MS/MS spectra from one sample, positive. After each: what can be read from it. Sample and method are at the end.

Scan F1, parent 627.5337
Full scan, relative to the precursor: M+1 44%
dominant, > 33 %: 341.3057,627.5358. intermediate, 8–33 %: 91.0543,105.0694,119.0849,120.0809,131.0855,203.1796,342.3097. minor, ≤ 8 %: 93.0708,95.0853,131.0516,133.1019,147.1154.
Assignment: Unknown. RT 6.7 min. Energy setting: 15.

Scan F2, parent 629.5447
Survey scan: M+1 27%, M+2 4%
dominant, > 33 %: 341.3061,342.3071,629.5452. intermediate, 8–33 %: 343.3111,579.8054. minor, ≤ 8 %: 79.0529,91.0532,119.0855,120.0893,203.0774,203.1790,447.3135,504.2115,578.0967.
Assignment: Unknown. RT 6.8 min. Energy setting: 15.

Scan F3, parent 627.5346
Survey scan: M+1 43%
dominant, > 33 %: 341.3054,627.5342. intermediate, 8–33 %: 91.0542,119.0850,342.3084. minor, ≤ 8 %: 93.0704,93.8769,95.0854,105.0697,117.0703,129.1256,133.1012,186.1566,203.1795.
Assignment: Best ion formula, uncertain: C41H71O4+. RT 6.8 min. Energy setting: 15.
Assigned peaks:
  627.5342 precursor
  341.3054 C21H41O3+
  203.1795 C15H23+
  133.1012 C10H13+
  119.0850 C9H11+
  117.0703 C9H9+
  105.0697 C8H9+
  95.0854 C7H11+
  93.0704 C7H9+
  91.0542 C7H7+

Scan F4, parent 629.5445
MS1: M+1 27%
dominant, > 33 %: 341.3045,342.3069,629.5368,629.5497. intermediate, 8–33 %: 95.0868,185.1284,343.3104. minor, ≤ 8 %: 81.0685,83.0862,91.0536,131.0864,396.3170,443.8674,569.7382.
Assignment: Unassigned. RT 6.8 min. Energy setting: 15.

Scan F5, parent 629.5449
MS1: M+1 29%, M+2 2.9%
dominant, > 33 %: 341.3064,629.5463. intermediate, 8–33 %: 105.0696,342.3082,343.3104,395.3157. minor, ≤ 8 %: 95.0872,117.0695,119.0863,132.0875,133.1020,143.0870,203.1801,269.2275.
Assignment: Not annotated. RT 7.0 min. Energy setting: 15.

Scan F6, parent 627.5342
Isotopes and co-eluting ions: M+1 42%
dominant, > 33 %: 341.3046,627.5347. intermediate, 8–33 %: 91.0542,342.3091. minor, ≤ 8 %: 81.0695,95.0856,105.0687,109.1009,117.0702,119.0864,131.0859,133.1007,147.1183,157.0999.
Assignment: Best ion formula, uncertain: C41H71O4+. RT 7.1 min. Energy setting: 15.
Assigned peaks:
  627.5347 precursor
  341.3046 C21H41O3+
  157.0999 C12H13+
  147.1183 C11H15+
  133.1007 C10H13+
  131.0859 C10H11+
  119.0864 C9H11+
  117.0702 C9H9+
  109.1009 C8H13+
  105.0687 C8H9+
  95.0856 C7H11+
  91.0542 C7H7+
  81.0695 C6H9+

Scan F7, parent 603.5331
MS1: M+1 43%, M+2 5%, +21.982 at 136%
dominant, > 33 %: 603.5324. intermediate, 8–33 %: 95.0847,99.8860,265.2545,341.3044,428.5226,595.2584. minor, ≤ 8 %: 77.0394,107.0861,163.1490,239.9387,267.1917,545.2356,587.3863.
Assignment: No annotation. RT 7.2 min. Energy setting: 15.

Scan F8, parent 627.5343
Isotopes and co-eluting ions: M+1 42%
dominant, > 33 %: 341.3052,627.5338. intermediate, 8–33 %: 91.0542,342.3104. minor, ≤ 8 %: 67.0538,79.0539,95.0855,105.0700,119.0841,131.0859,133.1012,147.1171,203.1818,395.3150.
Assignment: Best ion formula, uncertain: C41H71O4+. RT 7.2 min. Energy setting: 15.
Assigned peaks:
  627.5338 precursor
  395.3150 C24H43O4+
  341.3052 C21H41O3+
  147.1171 C11H15+
  133.1012 C10H13+
  131.0859 C10H11+
  119.0841 C9H11+
  105.0700 C8H9+
  95.0855 C7H11+
  91.0542 C7H7+
  79.0539 C6H7+
  67.0538 C5H7+

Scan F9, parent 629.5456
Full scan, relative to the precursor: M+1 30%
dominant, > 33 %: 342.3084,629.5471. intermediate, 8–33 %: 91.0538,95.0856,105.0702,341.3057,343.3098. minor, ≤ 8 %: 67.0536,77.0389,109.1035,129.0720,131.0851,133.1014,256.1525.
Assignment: Not annotated. RT 7.2 min. Energy setting: 15.

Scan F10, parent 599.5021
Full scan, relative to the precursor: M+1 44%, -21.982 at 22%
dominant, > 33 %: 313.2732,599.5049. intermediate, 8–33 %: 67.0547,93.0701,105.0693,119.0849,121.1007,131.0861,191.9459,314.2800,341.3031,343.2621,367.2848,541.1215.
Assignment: Candidate ion formulas, none certain: C39H67O4+, score 0.56. If right, neutral C39H66O4, [M+H]+. Assuming C39H67O4+: fragment formulas: 367.2848 C22H39O4+, 343.2621 C23H35O2+, 341.3031 C21H41O3+, 313.2732 C19H37O3+, 131.0861 C10H11+, 121.1007 C9H13+, 119.0849 C9H11+, 105.0693 C8H9+, 93.0701 C7H9+, 67.0547 C5H7+. RT 7.3 min. Energy setting: 15.

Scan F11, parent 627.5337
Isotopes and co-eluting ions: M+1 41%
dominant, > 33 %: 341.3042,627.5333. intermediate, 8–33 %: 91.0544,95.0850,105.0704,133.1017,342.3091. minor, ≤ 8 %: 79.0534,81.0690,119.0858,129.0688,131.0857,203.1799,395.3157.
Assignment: Best ion formula, uncertain: C41H71O4+. RT 7.4 min. Energy setting: 15.
Assigned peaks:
  627.5333 precursor
  395.3157 C24H43O4+
  341.3042 C21H41O3+
  203.1799 C15H23+
  133.1017 C10H13+
  131.0857 C10H11+
  129.0688 C10H9+
  119.0858 C9H11+
  105.0704 C8H9+
  95.0850 C7H11+
  91.0544 C7H7+
  81.0690 C6H9+
  79.0534 C6H7+

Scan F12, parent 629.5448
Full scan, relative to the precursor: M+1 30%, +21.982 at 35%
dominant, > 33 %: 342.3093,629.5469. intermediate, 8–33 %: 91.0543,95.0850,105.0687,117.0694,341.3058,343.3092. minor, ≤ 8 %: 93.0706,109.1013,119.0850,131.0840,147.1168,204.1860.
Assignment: Unknown. RT 7.4 min. Energy setting: 15.

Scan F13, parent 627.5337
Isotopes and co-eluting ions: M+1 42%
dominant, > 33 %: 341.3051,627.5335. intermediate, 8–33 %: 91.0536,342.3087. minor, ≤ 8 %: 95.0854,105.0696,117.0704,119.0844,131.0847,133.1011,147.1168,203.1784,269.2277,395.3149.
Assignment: Best ion formula, uncertain: C41H71O4+. RT 7.5 min. Energy setting: 15.
Assigned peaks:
  627.5335 precursor
  395.3149 C24H43O4+
  341.3051 C21H41O3+
  269.2277 C20H29+
  203.1784 C15H23+
  147.1168 C11H15+
  133.1011 C10H13+
  131.0847 C10H11+
  119.0844 C9H11+
  117.0704 C9H9+
  105.0696 C8H9+
  95.0854 C7H11+
  91.0536 C7H7+

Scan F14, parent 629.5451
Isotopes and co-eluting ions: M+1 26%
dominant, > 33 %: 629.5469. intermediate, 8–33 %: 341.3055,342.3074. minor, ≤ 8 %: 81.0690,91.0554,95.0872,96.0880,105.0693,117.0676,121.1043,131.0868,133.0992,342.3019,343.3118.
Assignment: Unknown. RT 7.5 min. Energy setting: 15.

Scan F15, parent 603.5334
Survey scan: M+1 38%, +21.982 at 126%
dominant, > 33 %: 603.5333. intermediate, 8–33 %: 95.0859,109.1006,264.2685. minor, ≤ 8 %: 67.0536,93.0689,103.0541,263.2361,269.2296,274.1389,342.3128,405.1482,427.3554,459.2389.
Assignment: Not annotated. RT 7.6 min. Energy setting: 15.

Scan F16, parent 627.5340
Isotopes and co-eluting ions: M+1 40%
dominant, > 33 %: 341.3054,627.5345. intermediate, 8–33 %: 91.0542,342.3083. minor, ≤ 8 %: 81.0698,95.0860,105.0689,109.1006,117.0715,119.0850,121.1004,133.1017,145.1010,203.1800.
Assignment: Best ion formula, uncertain: C41H71O4+. RT 7.7 min. Energy setting: 15.
Assigned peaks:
  627.5345 precursor
  341.3054 C21H41O3+
  203.1800 C15H23+
  145.1010 C11H13+
  133.1017 C10H13+
  121.1004 C9H13+
  119.0850 C9H11+
  109.1006 C8H13+
  105.0689 C8H9+
  95.0860 C7H11+
  91.0542 C7H7+
  81.0698 C6H9+

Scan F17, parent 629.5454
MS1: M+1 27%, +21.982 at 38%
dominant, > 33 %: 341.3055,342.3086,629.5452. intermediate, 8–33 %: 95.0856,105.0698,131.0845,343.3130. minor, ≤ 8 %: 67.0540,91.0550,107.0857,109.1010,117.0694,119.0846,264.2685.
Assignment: No annotation. RT 7.7 min. Energy setting: 15.

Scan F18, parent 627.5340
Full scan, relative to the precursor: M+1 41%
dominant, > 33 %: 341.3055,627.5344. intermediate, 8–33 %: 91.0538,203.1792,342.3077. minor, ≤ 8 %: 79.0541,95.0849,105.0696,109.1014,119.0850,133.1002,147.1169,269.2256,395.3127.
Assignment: Best ion formula, uncertain: C41H71O4+. RT 7.8 min. Energy setting: 15.
Assigned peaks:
  627.5344 precursor
  395.3127 C24H43O4+
  341.3055 C21H41O3+
  269.2256 C20H29+
  203.1792 C15H23+
  147.1169 C11H15+
  133.1002 C10H13+
  119.0850 C9H11+
  109.1014 C8H13+
  105.0696 C8H9+
  95.0849 C7H11+
  91.0538 C7H7+
  79.0541 C6H7+

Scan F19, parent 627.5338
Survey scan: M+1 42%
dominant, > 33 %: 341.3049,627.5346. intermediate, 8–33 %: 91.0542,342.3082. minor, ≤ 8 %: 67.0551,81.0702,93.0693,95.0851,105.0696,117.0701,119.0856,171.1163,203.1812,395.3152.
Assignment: Best ion formula, uncertain: C41H71O4+. RT 7.9 min. Energy setting: 15.
Assigned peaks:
  627.5346 precursor
  395.3152 C24H43O4+
  341.3049 C21H41O3+
  203.1812 C15H23+
  171.1163 C13H15+
  119.0856 C9H11+
  117.0701 C9H9+
  105.0696 C8H9+
  95.0851 C7H11+
  93.0693 C7H9+
  91.0542 C7H7+
  81.0702 C6H9+
  67.0551 C5H7+

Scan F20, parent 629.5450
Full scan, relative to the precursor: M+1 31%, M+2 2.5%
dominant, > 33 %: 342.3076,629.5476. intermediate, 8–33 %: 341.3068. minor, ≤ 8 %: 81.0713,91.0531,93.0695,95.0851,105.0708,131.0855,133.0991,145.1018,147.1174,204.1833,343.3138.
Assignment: No confident match or formula. RT 8.0 min. Energy setting: 15.

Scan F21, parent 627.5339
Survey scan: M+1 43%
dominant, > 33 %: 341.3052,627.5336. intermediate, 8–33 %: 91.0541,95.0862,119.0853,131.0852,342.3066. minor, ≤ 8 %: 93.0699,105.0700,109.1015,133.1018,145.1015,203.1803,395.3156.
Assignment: Best ion formula, uncertain: C41H71O4+. RT 8.1 min. Energy setting: 15.
Assigned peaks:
  627.5336 precursor
  395.3156 C24H43O4+
  341.3052 C21H41O3+
  203.1803 C15H23+
  145.1015 C11H13+
  133.1018 C10H13+
  131.0852 C10H11+
  119.0853 C9H11+
  109.1015 C8H13+
  105.0700 C8H9+
  95.0862 C7H11+
  93.0699 C7H9+
  91.0541 C7H7+

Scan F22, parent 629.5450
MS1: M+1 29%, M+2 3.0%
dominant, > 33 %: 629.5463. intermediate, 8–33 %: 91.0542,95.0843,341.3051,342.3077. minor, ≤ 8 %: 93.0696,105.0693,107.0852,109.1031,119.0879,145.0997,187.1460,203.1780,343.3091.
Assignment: No confident match or formula. RT 8.1 min. Energy setting: 15.

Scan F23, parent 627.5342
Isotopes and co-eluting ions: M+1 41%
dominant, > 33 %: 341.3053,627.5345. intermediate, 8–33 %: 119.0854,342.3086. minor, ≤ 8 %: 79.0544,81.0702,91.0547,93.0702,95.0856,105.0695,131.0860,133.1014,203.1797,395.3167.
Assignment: Best ion formula, uncertain: C41H71O4+. RT 8.2 min. Energy setting: 15.
Assigned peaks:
  627.5345 precursor
  395.3167 C24H43O4+
  341.3053 C21H41O3+
  203.1797 C15H23+
  133.1014 C10H13+
  131.0860 C10H11+
  119.0854 C9H11+
  105.0695 C8H9+
  95.0856 C7H11+
  93.0702 C7H9+
  91.0547 C7H7+
  81.0702 C6H9+
  79.0544 C6H7+

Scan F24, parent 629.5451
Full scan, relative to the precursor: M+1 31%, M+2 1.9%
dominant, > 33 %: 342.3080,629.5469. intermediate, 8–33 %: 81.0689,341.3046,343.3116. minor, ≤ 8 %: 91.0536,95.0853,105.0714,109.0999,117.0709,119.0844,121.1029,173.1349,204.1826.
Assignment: Not annotated. RT 8.2 min. Energy setting: 15.

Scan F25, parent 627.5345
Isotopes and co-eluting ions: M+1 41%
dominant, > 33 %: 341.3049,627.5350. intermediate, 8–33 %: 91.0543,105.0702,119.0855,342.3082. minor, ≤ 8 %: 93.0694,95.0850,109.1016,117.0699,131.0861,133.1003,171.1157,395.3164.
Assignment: Best ion formula, uncertain: C41H71O4+. RT 8.4 min. Energy setting: 15.
Assigned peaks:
  627.5350 precursor
  395.3164 C24H43O4+
  341.3049 C21H41O3+
  171.1157 C13H15+
  133.1003 C10H13+
  131.0861 C10H11+
  119.0855 C9H11+
  117.0699 C9H9+
  109.1016 C8H13+
  105.0702 C8H9+
  95.0850 C7H11+
  93.0694 C7H9+
  91.0543 C7H7+

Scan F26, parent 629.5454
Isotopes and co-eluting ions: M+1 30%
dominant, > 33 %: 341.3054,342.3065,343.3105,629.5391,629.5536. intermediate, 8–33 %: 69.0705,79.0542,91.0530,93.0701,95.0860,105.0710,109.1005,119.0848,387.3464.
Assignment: Unassigned. RT 8.5 min. Energy setting: 15.

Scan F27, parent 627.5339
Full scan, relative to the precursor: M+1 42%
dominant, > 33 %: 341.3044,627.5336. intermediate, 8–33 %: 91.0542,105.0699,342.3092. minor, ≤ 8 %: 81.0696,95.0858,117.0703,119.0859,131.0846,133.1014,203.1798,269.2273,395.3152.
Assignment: Best ion formula, uncertain: C41H71O4+. RT 8.7 min. Energy setting: 15.
Assigned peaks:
  627.5336 precursor
  395.3152 C24H43O4+
  341.3044 C21H41O3+
  269.2273 C20H29+
  203.1798 C15H23+
  133.1014 C10H13+
  131.0846 C10H11+
  119.0859 C9H11+
  117.0703 C9H9+
  105.0699 C8H9+
  95.0858 C7H11+
  91.0542 C7H7+
  81.0696 C6H9+

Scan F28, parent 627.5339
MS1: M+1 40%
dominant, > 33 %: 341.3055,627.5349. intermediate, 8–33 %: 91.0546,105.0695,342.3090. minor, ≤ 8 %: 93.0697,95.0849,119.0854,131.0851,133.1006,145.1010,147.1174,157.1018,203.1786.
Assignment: Best ion formula, uncertain: C41H71O4+. RT 8.8 min. Energy setting: 15.
Assigned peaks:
  627.5349 precursor
  341.3055 C21H41O3+
  203.1786 C15H23+
  157.1018 C12H13+
  147.1174 C11H15+
  145.1010 C11H13+
  133.1006 C10H13+
  131.0851 C10H11+
  119.0854 C9H11+
  105.0695 C8H9+
  95.0849 C7H11+
  93.0697 C7H9+
  91.0546 C7H7+

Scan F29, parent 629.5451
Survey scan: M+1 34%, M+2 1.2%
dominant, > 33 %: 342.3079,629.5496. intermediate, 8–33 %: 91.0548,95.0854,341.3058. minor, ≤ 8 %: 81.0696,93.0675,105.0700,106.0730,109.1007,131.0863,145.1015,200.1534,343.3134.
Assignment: No annotation. RT 8.8 min. Energy setting: 15.

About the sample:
Acquired on: Waters SYNAPT G2-S
